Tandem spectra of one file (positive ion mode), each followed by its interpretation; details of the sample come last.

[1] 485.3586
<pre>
> 102.0914;38 <C5H12NO+>
> 103.0947;3
> 123.1168;4 <C9H15+>
> 128.1070;2 <C7H14NO+>
> 184.1695;7 <C11H22NO+ from *C1CC(C)(C)N(CCO)C(C)(C)C1>
> 302.1962;15 <C15H28NO5+ from *OC(=O)CCC(=O)OC1CC(C)(C)N(CCO)C(C)(C)C1>
> 303.1994;4
> 424.3061;3 <C24H42NO5+ (C2H7NO lost)>
> 485.3583;100 <C26H49N2O6+ precursor>
</pre>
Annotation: [M+H]+ of C26H48N2O6, probably CC1(C)CC(OC(=O)CCC(=O)OC2CC(C)(C)N(CCO)C(C)(C)C2)CC(C)(C)N1CCO. Retention time: 327 s.
Chance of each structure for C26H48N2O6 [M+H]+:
CC1(C)CC(OC(=O)CCC(=O)OC2CC(C)(C)N(CCO)C(C)(C)C2)CC(C)(C)N1CCO (0.71)
CCON1C(C)(C)CC(OC(=O)CCC(=O)OC2CC(C)(C)N(OCC)C(C)(C)C2)CC1(C)C (0.04)
not listed (0.25)

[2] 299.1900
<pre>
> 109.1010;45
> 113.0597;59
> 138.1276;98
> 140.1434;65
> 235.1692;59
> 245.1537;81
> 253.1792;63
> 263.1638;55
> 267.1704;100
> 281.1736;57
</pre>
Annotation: Fragments with one fitting formula: 140.1434 C9H18N+, 138.1276 C9H16N+, 109.1010 C8H13+. No formula scored well. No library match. Retention time: 325 s.

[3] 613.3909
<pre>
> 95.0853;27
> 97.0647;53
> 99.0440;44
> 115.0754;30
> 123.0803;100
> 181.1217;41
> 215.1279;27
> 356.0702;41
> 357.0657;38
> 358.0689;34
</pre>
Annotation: Fragments with one fitting formula: 95.0853 C7H11+. No formula scored well. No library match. Retention time: 317 s.

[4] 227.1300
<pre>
> 113.0597;18 <C6H9O2+>
> 123.0804;16 <C8H11O+>
> 149.0960;13 <C10H13O+ (C2H6O3 lost)>
> 167.1066;70 <C10H15O2+ (C2H4O2 lost)>
> 169.0856;12 <C9H13O3+ (C3H6O lost)>
> 181.1220;18 <C11H17O2+ (CH2O2 lost)>
> 191.1066;31 <C12H15O2+ (2 H2O lost)>
> 209.1170;39 <C12H17O3+ (H2O lost)>
> 209.1534;15
> 227.1276;100 <C12H19O4+ precursor>
</pre>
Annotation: Likely formula C12H18O4 ([M+H]+, ion C12H19O4+). Retention time: 303 s.

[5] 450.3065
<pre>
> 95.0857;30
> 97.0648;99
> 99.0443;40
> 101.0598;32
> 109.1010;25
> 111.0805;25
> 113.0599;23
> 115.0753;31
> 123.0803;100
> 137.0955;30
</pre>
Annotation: Tentative formulas, best first: C22H44NO8+ (97% of fragment height). Under C22H44NO8+: assigned ions: 137.0955 C9H13O+, 123.0803 C8H11O+, 115.0753 C6H11O2+, 113.0599 C6H9O2+, 111.0805 C7H11O+, 109.1010 C8H13+, 101.0598 C5H9O2+, 99.0443 C5H7O2+, 97.0648 C6H9O+, 95.0857 C7H11+. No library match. Retention time: 309 s.

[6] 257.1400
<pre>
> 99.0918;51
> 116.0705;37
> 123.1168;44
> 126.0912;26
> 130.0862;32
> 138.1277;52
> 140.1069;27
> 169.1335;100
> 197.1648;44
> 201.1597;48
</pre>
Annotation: Tentative composition C13H21O5+. The call may need more than this one scan. Retention time: 293 s.

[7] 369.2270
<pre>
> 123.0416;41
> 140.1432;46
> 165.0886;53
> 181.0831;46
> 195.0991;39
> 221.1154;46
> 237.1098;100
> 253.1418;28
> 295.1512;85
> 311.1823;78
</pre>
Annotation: Fragments with one fitting formula: 140.1432 C9H18N+. No formula scored well. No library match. Retention time: 298 s.

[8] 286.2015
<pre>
> 101.0598;38 <C5H9O2+>
> 113.0598;100 <C6H9O2+>
> 123.0804;57 <C8H11O+>
> 140.1070;63 <C8H14NO+>
> 140.1433;19 <C9H18N+>
> 141.0547;52 <C7H9O3+>
> 169.1226;22 <C10H17O2+>
> 240.1672;54
> 251.1648;21 <C15H23O3+ (H2O + NH3 lost)>
> 268.1615;32
</pre>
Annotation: Tentative composition C15H28NO4+. This scan alone may not settle the call. Retention time: 331 s.

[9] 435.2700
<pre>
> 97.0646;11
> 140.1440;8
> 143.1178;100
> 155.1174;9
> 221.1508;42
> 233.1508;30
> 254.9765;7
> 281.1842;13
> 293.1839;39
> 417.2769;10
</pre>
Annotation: Fragments with one fitting formula: 140.1440 C9H18N+. Tentative formulas, best first: C20H39N2O8+ (76% of fragment height). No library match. Retention time: 311 s.

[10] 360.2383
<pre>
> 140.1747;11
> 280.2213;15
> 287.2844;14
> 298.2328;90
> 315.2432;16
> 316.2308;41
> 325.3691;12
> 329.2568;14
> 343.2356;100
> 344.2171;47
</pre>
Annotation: Tentative composition C18H34NO6+. Retention time: 296 s.

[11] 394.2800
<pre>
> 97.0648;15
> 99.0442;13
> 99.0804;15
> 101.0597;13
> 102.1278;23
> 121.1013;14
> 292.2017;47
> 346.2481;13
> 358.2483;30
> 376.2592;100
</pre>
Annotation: Fragments with one fitting formula: 121.1013 C9H13+, 102.1278 C6H16N+. No formula scored well. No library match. Retention time: 332 s.

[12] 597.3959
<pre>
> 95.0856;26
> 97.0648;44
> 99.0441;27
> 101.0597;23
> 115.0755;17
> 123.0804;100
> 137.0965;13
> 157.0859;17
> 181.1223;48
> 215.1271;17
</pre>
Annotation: Fragments with one fitting formula: 95.0856 C7H11+. No formula scored well. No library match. Retention time: 313 s.

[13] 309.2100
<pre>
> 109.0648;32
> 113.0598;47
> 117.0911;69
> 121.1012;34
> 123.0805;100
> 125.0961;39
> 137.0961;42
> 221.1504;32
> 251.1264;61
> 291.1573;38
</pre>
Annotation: Fragments with one fitting formula: 121.1012 C9H13+. No formula scored well. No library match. Retention time: 317 s.

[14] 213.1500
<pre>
> 98.0965;12
> 109.1013;8 <C8H13+>
> 112.1121;10
> 149.1326;17 <C11H17+ (CH2O2 + H2O lost)>
> 153.1386;23
> 167.1431;39 <C11H19O+ (CH2O2 lost)>
> 168.1382;7
> 185.1537;38 <C11H21O2+ (CO lost)>
> 195.1385;10 <C12H19O2+ (H2O lost)>
> 213.1478;100 <C12H21O3+ precursor>
</pre>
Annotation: Likely formula C12H20O3 ([M+H]+, ion C12H21O3+). Retention time: 304 s.

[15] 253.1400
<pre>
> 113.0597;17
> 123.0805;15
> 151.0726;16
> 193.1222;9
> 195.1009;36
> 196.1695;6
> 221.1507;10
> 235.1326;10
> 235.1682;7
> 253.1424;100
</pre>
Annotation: No formula scored well. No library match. Retention time: 294 s.

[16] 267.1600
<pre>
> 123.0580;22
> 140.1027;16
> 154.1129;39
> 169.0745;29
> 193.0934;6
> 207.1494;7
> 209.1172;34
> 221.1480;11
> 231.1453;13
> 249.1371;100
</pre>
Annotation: The ion is C15H23O4+. This scan alone may not settle the call. Much of the strong signal is not assigned to this ion. Retention time: 324 s.

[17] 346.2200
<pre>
> 97.0647;38 <C6H9O+>
> 99.0440;24 <C5H7O2+>
> 109.0647;30 <C7H9O+>
> 113.0595;35 <C6H9O2+>
> 123.0790;19
> 125.0592;25 <C7H9O2+>
> 137.0958;20 <C9H13O+>
> 155.1057;23 <C9H15O2+>
> 283.1513;49
> 346.2244;100 <C17H32NO6+ precursor>
</pre>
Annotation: Tentative composition C17H32NO6+. This scan alone may not settle the call. Retention time: 308 s.

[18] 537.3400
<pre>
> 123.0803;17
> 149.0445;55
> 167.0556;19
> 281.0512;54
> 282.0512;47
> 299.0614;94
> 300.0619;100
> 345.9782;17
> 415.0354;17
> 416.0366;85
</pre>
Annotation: No formula scored well. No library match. Retention time: 324 s.

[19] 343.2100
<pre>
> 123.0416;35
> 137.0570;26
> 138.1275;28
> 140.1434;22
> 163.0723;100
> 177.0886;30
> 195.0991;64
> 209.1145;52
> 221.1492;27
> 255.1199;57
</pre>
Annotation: Fragments with one fitting formula: 140.1434 C9H18N+, 138.1275 C9H16N+. No formula scored well. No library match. Retention time: 316 s.

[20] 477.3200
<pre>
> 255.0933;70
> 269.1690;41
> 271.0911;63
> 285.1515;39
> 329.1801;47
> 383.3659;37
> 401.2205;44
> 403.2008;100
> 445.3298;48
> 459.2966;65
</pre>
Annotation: Tentative composition C28H45O6+. This scan alone may not settle the call. Much of the strong signal is not assigned to this ion. Retention time: 312 s.

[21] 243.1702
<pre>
> 99.0917;8 <C5H11N2+>
> 112.0756;29 <C6H10NO+>
> 116.0705;20 <C5H10NO2+>
> 123.1167;34 <C9H15+>
> 126.0912;12 <C7H12NO+>
> 138.1275;69 <C9H16N+>
> 168.1380;18 <C10H18NO+ (C2H5NO2 lost)>
> 183.1489;71 <C10H19N2O+ (C2H4O2 lost)>
> 226.1800;19
> 243.1702;100 <C12H23N2O3+ precursor>
</pre>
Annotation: Likely formula C12H22N2O3 ([M+H]+, ion C12H23N2O3+). Retention time: 291 s.

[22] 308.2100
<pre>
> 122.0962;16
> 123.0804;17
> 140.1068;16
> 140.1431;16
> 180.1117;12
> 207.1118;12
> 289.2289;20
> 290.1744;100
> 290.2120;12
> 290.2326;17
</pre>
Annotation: Fragments with one fitting formula: 140.1431 C9H18N+, 122.0962 C8H12N+. No formula scored well. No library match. Retention time: 325 s.

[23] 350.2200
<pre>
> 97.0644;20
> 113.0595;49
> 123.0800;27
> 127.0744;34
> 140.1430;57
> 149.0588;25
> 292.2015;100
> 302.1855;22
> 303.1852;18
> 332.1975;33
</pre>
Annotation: Fragments with one fitting formula: 140.1430 C9H18N+. No formula scored well. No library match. Retention time: 313 s.

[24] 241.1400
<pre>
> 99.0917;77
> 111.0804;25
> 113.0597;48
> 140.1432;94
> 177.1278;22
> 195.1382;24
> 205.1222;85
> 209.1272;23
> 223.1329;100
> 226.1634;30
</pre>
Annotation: No formula scored well. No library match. Retention time: 321 s.

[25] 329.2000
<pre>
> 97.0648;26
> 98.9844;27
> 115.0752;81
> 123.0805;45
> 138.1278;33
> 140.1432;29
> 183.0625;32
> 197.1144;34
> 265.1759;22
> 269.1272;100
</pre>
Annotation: Fragments with one fitting formula: 140.1432 C9H18N+, 138.1278 C9H16N+. No formula scored well. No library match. Retention time: 328 s.

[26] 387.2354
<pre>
> 123.0416;7 <C5H8NaO2+>
> 137.0571;5 <C6H10NaO2+>
> 139.0727;10 <C6H12NaO2+>
> 183.0624;5 <C7H12NaO4+>
> 197.1146;25 <C9H18NaO3+>
> 255.1565;48 <C12H24NaO4+>
> 269.1720;7 <C13H26NaO4+>
> 313.1984;31 <C15H30NaO5+ (C3H6O2 lost)>
> 327.2138;31 <C16H32NaO5+ (C2H4O2 lost)>
> 387.2353;100 <C18H36NaO7+ precursor>
</pre>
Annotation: Likely formula C18H36O7 ([M+Na]+, ion C18H36NaO7+). Retention time: 329 s.

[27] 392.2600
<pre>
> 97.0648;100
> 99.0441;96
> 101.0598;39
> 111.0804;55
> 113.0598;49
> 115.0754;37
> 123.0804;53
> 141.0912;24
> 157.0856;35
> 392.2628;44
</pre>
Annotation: No formula scored well. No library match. Retention time: 290 s.

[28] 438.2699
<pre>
> 97.0649;59 <C6H9O+>
> 98.0963;56
> 113.0596;33 <C6H9O2+>
> 115.0757;29 <C6H11O2+>
> 123.0805;39 <C8H11O+>
> 131.0701;38 <C6H11O3+>
> 138.1283;29
> 140.1432;65
> 284.2686;46
> 324.2998;100
</pre>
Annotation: Tentative composition C20H40NO9+. This scan alone may not settle the call. Retention time: 301 s.

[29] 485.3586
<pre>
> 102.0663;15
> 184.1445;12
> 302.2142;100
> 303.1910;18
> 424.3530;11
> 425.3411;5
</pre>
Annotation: The ion is C26H49N2O6+. This scan alone may not settle the call. Much of the strong signal is not assigned to this ion. Retention time: 328 s.

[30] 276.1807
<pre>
> 111.0804;14 <C7H11O+>
> 113.0595;13 <C6H9O2+>
> 125.0959;9 <C8H13O+>
> 127.0752;12 <C7H11O2+>
> 131.0702;100 <C6H11O3+>
> 149.0595;8 <C9H9O2+>
> 185.1171;29 <C10H17O3+ (C3H9NO2 lost)>
> 213.1120;46 <C11H17O4+ (C2H9NO lost)>
> 258.1468;9
> 259.1173;24
</pre>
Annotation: Tentative composition C13H26NO5+. This ion alone may not settle the call. Retention time: 305 s.

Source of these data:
Species: Homo sapiens
Instrument: LTQ Orbitrap Velos
This injection: time: 0 h; method: lipidomics LC-MS/MS positive mode, HSS T3 column, LTQ Orbitrap Velos; treatment: mock infection; material: primary human airway epithelial cells
Dataset: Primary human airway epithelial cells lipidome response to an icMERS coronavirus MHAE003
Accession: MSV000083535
